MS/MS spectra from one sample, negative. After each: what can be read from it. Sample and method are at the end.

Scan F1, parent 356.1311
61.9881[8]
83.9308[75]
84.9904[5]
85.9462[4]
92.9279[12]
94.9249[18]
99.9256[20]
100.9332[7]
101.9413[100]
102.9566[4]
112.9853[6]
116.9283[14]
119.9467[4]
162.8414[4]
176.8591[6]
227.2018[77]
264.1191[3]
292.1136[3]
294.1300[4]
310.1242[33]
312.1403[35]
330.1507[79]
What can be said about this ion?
Neutral losses: CO2 to 312.1403, CH2O2 to 310.1242. Collision energy 30.

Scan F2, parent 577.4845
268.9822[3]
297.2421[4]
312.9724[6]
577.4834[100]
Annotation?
Likely formula C36H66O5 ([M-H]-, ion C36H65O5-). Collision energy 10.

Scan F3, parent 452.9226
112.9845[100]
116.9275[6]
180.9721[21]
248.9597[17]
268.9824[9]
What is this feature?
Reads as inorganic or metal-containing ion. Estimated probability 0.80. Collision energy 25.

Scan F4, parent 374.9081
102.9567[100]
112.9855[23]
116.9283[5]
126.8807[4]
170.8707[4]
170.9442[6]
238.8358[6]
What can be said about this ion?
Probably not a sample metabolite as such: salt cluster ion, C5H5O10ClNa5-. Estimated probability 0.97. Collision energy 30.

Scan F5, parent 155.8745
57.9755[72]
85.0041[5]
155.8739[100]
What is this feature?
Reads as inorganic or metal-containing ion. Estimated probability 0.80. Collision energy 20.

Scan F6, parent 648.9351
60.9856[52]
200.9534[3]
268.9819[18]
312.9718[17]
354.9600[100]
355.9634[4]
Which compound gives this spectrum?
Reads as inorganic or metal-containing ion. Estimated probability 0.80. Collision energy 20.

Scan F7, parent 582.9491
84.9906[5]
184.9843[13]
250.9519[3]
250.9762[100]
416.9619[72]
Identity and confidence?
Reads as inorganic or metal-containing ion. Estimated probability 0.80. Collision energy 15.

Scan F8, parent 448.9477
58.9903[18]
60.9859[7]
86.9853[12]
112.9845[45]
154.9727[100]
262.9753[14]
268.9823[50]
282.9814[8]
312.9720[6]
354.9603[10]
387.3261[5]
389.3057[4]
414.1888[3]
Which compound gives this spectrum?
Probably not a sample metabolite as such: salt cluster ion, C8H12O10F3Na2K2-. Estimated probability 0.90. Collision energy 25.

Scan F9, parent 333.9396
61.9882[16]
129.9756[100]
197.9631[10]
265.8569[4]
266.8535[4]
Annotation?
Probably not a sample metabolite as such: salt cluster ion, C4H4NO11Na4-. A better scan would help confirm this. Estimated probability 0.93. Collision energy 15.

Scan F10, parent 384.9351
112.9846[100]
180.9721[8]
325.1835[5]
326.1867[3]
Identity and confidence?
Probably not a sample metabolite as such: salt cluster ion, C6O6F9Na2-. Estimated probability 0.96. Collision energy 25.

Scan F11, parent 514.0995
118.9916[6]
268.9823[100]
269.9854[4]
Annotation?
Reads as inorganic or metal-containing ion. Estimated probability 0.80. Collision energy 30.

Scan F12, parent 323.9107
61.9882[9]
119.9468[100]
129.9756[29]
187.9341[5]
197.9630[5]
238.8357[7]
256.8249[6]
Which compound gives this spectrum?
Reads as inorganic or metal-containing ion. Estimated probability 0.80. Collision energy 15.

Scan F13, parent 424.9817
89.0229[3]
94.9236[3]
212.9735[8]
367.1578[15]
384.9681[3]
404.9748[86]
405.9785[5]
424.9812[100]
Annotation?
Reads as inorganic or metal-containing ion. Estimated probability 0.80. Collision energy 30.

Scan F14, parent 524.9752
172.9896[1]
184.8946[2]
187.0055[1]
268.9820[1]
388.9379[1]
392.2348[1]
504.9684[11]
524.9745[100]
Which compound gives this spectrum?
Reads as inorganic or metal-containing ion. Estimated probability 0.80. Collision energy 25.

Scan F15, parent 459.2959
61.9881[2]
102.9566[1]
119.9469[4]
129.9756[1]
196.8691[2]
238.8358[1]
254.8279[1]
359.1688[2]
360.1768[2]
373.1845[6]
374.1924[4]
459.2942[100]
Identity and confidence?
Ion formula probably C28H43O3S-. Estimated probability 0.62. Collision energy 40.
Peaks: 359.1688 C21H27O3S-; 360.1768 C21H28O3S-•; 373.1845 C22H29O3S- (loss of C6H14); 374.1924 C22H30O3S-•; 459.2942 precursor

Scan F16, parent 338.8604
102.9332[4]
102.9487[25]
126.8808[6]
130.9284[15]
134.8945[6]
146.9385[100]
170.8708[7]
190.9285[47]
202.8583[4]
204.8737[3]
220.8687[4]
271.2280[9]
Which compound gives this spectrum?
Reads as inorganic or metal-containing ion. Estimated probability 0.80. Collision energy 25.

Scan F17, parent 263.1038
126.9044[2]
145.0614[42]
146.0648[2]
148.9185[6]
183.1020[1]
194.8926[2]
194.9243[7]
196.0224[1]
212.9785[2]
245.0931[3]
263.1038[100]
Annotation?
[M-H]- of C13H16N2O4; a weak lead is Phenylacetylglutamine, NC(=O)CCC(NC(=O)Cc1ccccc1)C(=O)O or something close to it. Estimated probability 0.67. Collision energy 10.
Candidates for C13H16N2O4 [M-H]-, with the chance of each: Phenylacetylglutamine, NC(=O)CCC(NC(=O)Cc1ccccc1)C(=O)O (0.18); none of these (0.82)
Peaks: 145.0614 C5H9N2O3-; 245.0931 C13H13N2O3- (loss of H2O); 263.1038 precursor

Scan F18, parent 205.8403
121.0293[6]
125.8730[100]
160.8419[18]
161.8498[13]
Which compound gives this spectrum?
Reads as inorganic or metal-containing ion. Estimated probability 0.80. Collision energy 20.

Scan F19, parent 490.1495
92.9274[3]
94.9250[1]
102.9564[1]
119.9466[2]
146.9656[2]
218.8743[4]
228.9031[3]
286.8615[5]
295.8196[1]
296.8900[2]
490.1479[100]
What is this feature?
Probably not a sample metabolite as such: copper adduct ion, CuC15H38NO10Cl-. Estimated probability 0.50. Collision energy 20.

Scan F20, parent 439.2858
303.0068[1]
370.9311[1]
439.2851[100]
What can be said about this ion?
The ion is C28H39O4-. A better scan would help confirm this. Collision energy 10.

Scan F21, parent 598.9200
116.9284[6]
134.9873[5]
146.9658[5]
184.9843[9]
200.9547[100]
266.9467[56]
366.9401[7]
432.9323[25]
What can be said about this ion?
Reads as inorganic or metal-containing ion. Estimated probability 0.80. Collision energy 20.

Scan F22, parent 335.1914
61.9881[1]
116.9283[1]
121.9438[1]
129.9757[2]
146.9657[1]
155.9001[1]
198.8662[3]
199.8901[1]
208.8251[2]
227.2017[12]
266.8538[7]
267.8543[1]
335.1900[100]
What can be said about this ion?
The ion is C16H31O5S-. A better scan would help confirm this. Collision energy 15.

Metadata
Organism listed for the study: Homo sapiens
Data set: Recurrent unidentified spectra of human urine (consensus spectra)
